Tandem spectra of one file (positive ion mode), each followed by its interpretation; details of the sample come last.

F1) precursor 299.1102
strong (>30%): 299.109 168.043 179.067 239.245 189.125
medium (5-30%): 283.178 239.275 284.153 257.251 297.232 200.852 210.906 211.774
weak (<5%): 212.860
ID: Tentative composition C12H20NaO7+. This ion alone may not settle the call. Much of the strong signal is not assigned to this ion. RT 2.2 min.

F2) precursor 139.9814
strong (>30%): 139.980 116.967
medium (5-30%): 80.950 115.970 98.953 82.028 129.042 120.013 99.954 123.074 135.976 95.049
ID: Likely inorganic or metal-containing ion. A better scan would help confirm this. (p = 0.76). RT 2.2 min.

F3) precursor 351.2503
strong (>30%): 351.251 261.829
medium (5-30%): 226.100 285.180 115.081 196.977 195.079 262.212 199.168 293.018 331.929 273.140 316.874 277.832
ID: Tentative composition C19H36NaO4+. This ion alone may not settle the call. Much of the strong signal is not assigned to this ion. RT 2.2 min.

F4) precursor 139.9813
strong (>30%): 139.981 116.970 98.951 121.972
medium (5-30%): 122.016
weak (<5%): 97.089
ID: Likely inorganic or metal-containing ion. A better scan would help confirm this. (p = 0.78). RT 2.3 min.

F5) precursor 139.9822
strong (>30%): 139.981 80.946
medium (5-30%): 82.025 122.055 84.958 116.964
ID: Likely inorganic or metal-containing ion. A better scan would help confirm this. (p = 0.60). RT 2.3 min.

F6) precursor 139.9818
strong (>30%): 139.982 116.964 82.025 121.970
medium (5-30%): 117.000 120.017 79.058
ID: Likely inorganic or metal-containing ion. (p = 0.80). RT 2.3 min.

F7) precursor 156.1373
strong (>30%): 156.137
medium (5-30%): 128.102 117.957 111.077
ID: Tentative composition C9H18NO+. A better scan would help confirm this. RT 2.3 min.

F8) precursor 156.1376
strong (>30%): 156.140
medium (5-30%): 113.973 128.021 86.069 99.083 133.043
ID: Tentative composition C9H18NO+. A better scan would help confirm this. RT 2.3 min.

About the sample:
Source given for the study: Homo sapiens
Instrument: maXis
Study design: Personal beauty products brought in by volunteers were analysed by LC-MS/MS to catalogue ingredients that later appear on skin. The products were sampled before the study (T0) and when volunteers returned to their normal routine (weeks 7-9). Each run is one product from one volunteer.
Method: UPLC-Q-TOF maXis positive mode
Material: personal beauty product
Study: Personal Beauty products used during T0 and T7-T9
